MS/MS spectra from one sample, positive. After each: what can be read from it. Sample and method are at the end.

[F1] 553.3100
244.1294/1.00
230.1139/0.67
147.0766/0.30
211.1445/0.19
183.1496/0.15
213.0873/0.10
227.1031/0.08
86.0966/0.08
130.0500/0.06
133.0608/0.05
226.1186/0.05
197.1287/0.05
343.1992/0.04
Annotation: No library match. No formula scored well. Low-mass fragments fit 147.0766 C5H11N2O3+, 130.0500 C5H8NO3+, 86.0966 C5H12N+. Retention time: 2.2 min.

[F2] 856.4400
284.1241/1.00 <C12H18N3O5+>
155.0817/0.55 <C7H11N2O2+>
643.3310/0.46 <C28H47N6O11+>
397.2087/0.38
369.2142/0.23
256.1294/0.16 <C11H18N3O4+>
186.1241/0.15 <C8H16N3O2+>
496.2776/0.13
86.0966/0.10 <C5H12N+>
127.0867/0.09 <C6H11N2O+>
197.1287/0.07 <C10H17N2O2+>
300.1551/0.07 <C13H22N3O5+>
243.1337/0.06 <C11H19N2O4+>
102.0551/0.06 <C4H8NO2+>
468.2812/0.05
610.3221/0.05
187.0715/0.05 <C7H11N2O4+>
169.0975/0.04 <C8H13N2O2+>
247.1287/0.04 <C10H19N2O5+>
215.1397/0.04 <C10H19N2O3+>
Annotation: C37H62N9O14+; most likely C37H61N9O14 as [M+H]+. No structure assigned. Class: Carboxylic acids and derivatives. Retention time: 2.2 min.

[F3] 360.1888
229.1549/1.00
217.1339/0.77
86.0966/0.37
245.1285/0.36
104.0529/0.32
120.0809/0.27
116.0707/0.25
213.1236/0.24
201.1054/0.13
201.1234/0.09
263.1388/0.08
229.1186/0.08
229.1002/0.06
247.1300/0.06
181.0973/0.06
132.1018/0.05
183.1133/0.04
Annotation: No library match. No formula scored well. Low-mass fragments fit 132.1018 C6H14NO2+, 120.0809 C8H10N+, 116.0707 C5H10NO2+, 86.0966 C5H12N+. Retention time: 2.2 min.

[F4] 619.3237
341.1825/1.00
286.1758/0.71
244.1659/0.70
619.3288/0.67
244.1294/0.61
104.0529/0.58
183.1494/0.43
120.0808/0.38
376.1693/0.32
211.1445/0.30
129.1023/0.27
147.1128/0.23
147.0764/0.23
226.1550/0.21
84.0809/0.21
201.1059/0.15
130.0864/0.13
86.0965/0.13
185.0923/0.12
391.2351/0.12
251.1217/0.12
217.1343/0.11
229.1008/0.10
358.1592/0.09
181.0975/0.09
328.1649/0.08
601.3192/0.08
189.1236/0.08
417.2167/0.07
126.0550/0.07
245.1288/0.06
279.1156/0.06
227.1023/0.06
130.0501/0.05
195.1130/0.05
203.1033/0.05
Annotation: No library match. No formula scored well. Low-mass fragments fit 147.1128 C6H15N2O2+, 147.0764 C5H11N2O3+, 130.0864 C6H12NO2+, 130.0501 C5H8NO3+, 129.1023 C6H13N2O+, 126.0550 C6H8NO2+, 120.0808 C8H10N+, 86.0965 C5H12N+, 84.0809 C5H10N+. Retention time: 2.2 min.

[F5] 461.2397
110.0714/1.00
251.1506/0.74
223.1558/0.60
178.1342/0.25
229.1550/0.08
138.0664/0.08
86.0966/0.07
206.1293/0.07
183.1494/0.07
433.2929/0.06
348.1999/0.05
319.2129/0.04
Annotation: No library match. Candidate ion formulas, none certain: C23H33N4O6+ (94% of fragment height). Low-mass fragments fit 138.0664 C6H8N3O+, 110.0714 C5H8N3+, 86.0966 C5H12N+. Retention time: 2.3 min.

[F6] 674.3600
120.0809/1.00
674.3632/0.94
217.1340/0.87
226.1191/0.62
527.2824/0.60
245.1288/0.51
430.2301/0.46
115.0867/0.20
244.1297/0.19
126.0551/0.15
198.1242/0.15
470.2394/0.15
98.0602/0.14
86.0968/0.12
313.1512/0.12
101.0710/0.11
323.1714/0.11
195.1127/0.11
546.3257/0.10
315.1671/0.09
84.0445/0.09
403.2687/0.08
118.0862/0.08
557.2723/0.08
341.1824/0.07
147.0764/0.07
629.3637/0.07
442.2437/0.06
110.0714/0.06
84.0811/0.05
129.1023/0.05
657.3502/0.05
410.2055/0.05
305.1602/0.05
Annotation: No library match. No formula scored well. Low-mass fragments fit 147.0764 C5H11N2O3+, 129.1023 C6H13N2O+, 126.0551 C6H8NO2+, 120.0809 C8H10N+, 118.0862 C5H12NO2+, 115.0867 C5H11N2O+, 110.0714 C5H8N3+, 101.0710 C4H9N2O+, 98.0602 C5H8NO+, 86.0968 C5H12N+, 84.0811 C5H10N+, 84.0445 C4H6NO+. Retention time: 2.3 min.

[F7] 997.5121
474.2102/1.00
110.0715/0.91 <C5H8N3+>
363.1783/0.89
191.0818/0.86 <C10H11N2O2+>
346.1517/0.73
684.3483/0.52
314.1710/0.52 <C14H24N3O5+>
217.1189/0.48 <C9H17N2O4+>
266.1251/0.46 <C11H16N5O3+>
155.0930/0.44 <C6H11N4O+>
997.5107/0.38 <precursor>
446.2152/0.28
181.0974/0.21 <C9H13N2O2+>
656.3545/0.16
249.0984/0.15 <C11H13N4O3+>
209.0931/0.13 <C10H13N2O3+>
302.1618/0.12 <C15H20N5O2+>
318.1574/0.12 <C15H20N5O3+>
571.2627/0.10
300.1452/0.09
163.0872/0.09 <C9H11N2O+>
328.1401/0.07
86.0966/0.07 <C5H12N+>
183.1497/0.07 <C10H19N2O+>
126.0551/0.06 <C6H8NO2+>
112.0868/0.06 <C5H10N3+>
238.1299/0.06 <C10H16N5O2+>
156.0777/0.04 <C6H10N3O2+>
Annotation: C46H69N12O13+; most likely C46H68N12O13 as [M+H]+. No structure assigned. Retention time: 2.3 min.

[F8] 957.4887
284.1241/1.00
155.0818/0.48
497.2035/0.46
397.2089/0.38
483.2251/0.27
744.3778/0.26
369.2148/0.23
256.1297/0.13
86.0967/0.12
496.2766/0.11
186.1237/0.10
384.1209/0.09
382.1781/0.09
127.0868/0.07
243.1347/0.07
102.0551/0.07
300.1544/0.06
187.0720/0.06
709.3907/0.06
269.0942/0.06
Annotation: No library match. No formula scored well. Low-mass fragments fit 155.0818 C7H11N2O2+, 127.0868 C6H11N2O+, 102.0551 C4H8NO2+, 86.0967 C5H12N+. Retention time: 2.2 min.

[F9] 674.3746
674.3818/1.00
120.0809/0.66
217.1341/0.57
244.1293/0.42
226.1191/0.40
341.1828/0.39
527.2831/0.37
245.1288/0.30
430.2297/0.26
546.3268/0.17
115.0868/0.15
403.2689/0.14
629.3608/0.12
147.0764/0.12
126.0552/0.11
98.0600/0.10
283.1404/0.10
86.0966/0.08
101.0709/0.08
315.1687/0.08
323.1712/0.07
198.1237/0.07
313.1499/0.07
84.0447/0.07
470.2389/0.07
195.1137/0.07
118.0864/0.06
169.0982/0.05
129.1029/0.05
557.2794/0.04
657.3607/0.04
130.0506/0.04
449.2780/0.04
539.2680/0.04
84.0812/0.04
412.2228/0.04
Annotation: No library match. No formula scored well. Low-mass fragments fit 147.0764 C5H11N2O3+, 130.0506 C5H8NO3+, 129.1029 C6H13N2O+, 126.0552 C6H8NO2+, 120.0809 C8H10N+, 118.0864 C5H12NO2+, 115.0868 C5H11N2O+, 101.0709 C4H9N2O+, 98.0600 C5H8NO+, 86.0966 C5H12N+, 84.0812 C5H10N+, 84.0447 C4H6NO+. Retention time: 2.2 min.

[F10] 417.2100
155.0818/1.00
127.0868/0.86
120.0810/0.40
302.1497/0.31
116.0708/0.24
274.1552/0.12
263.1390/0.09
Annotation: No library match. Candidate ion formulas, none certain: C16H29N6O7+ (100% of fragment height). Low-mass fragments fit 155.0818 C7H11N2O2+, 127.0868 C6H11N2O+, 120.0810 C8H10N+, 116.0708 C5H10NO2+. Retention time: 2.2 min.

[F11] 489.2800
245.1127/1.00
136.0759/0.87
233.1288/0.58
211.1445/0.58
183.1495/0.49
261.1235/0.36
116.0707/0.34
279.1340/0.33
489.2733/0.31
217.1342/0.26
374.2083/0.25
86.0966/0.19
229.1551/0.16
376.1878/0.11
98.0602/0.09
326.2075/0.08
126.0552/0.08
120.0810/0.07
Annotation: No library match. No formula scored well. Low-mass fragments fit 136.0759 C8H10NO+, 126.0552 C6H8NO2+, 120.0810 C8H10N+, 116.0707 C5H10NO2+, 98.0602 C5H8NO+, 86.0966 C5H12N+. Retention time: 2.3 min.

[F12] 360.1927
229.1549/1.00 <C11H21N2O3+ (loss of C8H5NO)>
217.1338/0.45 <C13H17N2O+ (loss of C6H9NO3)>
104.0529/0.35
245.1285/0.20 <C14H17N2O2+ (loss of C5H9NO2)>
360.1952/0.18 <precursor>
86.0965/0.17 <C5H12N+>
120.0808/0.17 <C8H10N+>
116.0707/0.16 <C5H10NO2+>
213.1236/0.15 <C10H17N2O3+ (loss of C9H9NO)>
201.1055/0.12
229.1006/0.07 <C18H13+ (loss of CH13N3O4)>
181.0972/0.06 <C9H13N2O2+ (loss of C10H13NO2)>
263.1386/0.05 <C14H19N2O3+ (loss of C5H7NO)>
201.1237/0.04 <C9H17N2O3+ (loss of C10H9NO)>
Annotation: [M+H]+ of C19H25N3O4; a weak lead is Phe-Pro-Pro, NC(Cc1ccccc1)C(=O)N1CCCC1C(=O)N1CCCC1C(=O)O or something close to it. This scan alone may not settle the call. Retention time: 2.1 min.
Ranked candidates for C19H25N3O4 [M+H]+: 67% Phe-Pro-Pro, NC(Cc1ccccc1)C(=O)N1CCCC1C(=O)N1CCCC1C(=O)O | 5% Pro-Phe-Pro, O=C(NC(Cc1ccccc1)C(=O)N1CCCC1C(=O)O)C1CCCN1 | 28% none of these

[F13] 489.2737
136.0758/1.00 <C8H10NO+>
211.1444/0.75 <C11H19N2O2+>
183.1494/0.70 <C10H19N2O+>
233.1287/0.67 <C13H17N2O2+>
116.0707/0.48 <C5H10NO2+>
279.1338/0.45 <C14H19N2O4+>
261.1234/0.40 <C14H17N2O3+>
489.2719/0.39 <precursor>
374.2080/0.35 <C20H28N3O4+ (loss of C5H9NO2)>
86.0966/0.26 <C5H12N+>
376.1874/0.16 <C19H26N3O5+ (loss of C6H11NO)>
98.0602/0.10 <C5H8NO+>
126.0550/0.08 <C6H8NO2+>
244.1656/0.05 <C11H22N3O3+>
Annotation: [M+H]+ of C25H36N4O6; a weak lead is CC(C)CC(N)C(=O)N1CCCC1C(=O)NC(Cc1ccc(O)cc1)C(=O)N1CCCC1C(=O)O or something close to it. Class: Polypeptides. Retention time: 2.2 min.
Ranked candidates for C25H36N4O6 [M+H]+: 34% CC(C)CC(N)C(=O)N1CCCC1C(=O)NC(Cc1ccc(O)cc1)C(=O)N1CCCC1C(=O)O | 6% CCC(C)C(N)C(=O)N1CCCC1C(=O)NC(Cc1ccc(O)cc1)C(=O)N1CCCC1C(=O)O (in silico) | 60% none of these

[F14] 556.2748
556.2744/1.00 <precursor>
459.2223/0.28 <C21H32N4NaO6+ (loss of C5H7NO)>
362.1700/0.11 <C16H25N3NaO5+ (loss of C10H14N2O2)>
245.1128/0.08 <C10H17N2O5+>
246.1168/0.05 <C6H17N5NaO4+>
86.0967/0.05 <C5H12N+>
316.1621/0.04 <C12H22N5O5+>
138.0524/0.03 <C5H9NNaO2+>
129.1025/0.03 <C6H13N2O+>
249.0850/0.03 <C10H14N2NaO4+>
235.1061/0.02 <C10H16N2NaO3+>
84.0809/0.02 <C5H10N+>
344.1588/0.02 <C16H23N3NaO4+>
231.0740/0.02 <C10H12N2NaO3+>
230.1578/0.02
120.0811/0.02 <C8H10N+>
211.1441/0.02 <C11H19N2O2+>
136.0758/0.01 <C8H10NO+>
169.1341/0.01 <C9H17N2O+>
212.1033/0.01 <C9H14N3O3+>
110.0713/0.01 <C5H8N3+>
183.1486/0.01 <C10H19N2O+>
Annotation: Ion formula probably C26H39N5NaO7+. Retention time: 2.3 min.

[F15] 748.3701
244.1657/1.00 <C11H22N3O3+>
748.3706/0.55 <precursor>
217.1339/0.48 <C13H17N2O+>
129.1023/0.34 <C6H13N2O+>
226.1553/0.29 <C11H20N3O2+>
147.1129/0.29 <C6H15N2O2+>
261.0903/0.28 <C10H17N2O4S+>
233.0956/0.26
185.0922/0.24 <C8H13N2O3+>
488.2870/0.22
84.0809/0.20 <C5H10N+>
245.1286/0.13 <C14H17N2O2+>
167.0817/0.13 <C8H11N2O2+>
130.0864/0.12 <C6H12NO2+>
730.3604/0.11 <C35H52N7O8S+ (loss of H2O)>
116.0706/0.09 <C5H10NO2+>
101.1074/0.07 <C5H13N2+>
120.0808/0.06 <C8H10N+>
340.1328/0.06
243.0800/0.05
391.2344/0.05
209.1291/0.05 <C11H17N2O2+>
358.1435/0.04
Annotation: [M+H]+ of C35H53N7O9S; probably CSCCC(NC(=O)C(N)CCC(=O)O)C(=O)N1CCCC1C(=O)NC(Cc1ccccc1)C(=O)N1CCCC1C(=O)NC(CCCCN)C(=O)O or a near isomer. Class: Polypeptides. Retention time: 2.2 min.
Ranked candidates for C35H53N7O9S [M+H]+: 78% CSCCC(NC(=O)C(N)CCC(=O)O)C(=O)N1CCCC1C(=O)NC(Cc1ccccc1)C(=O)N1CCCC1C(=O)NC(CCCCN)C(=O)O | 22% none of these

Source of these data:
Organism or sample type: Bacillus subtilis
Acquired on: Q Exactive
Medium: LB
Title: Bacilus subtilis fungus interaction II
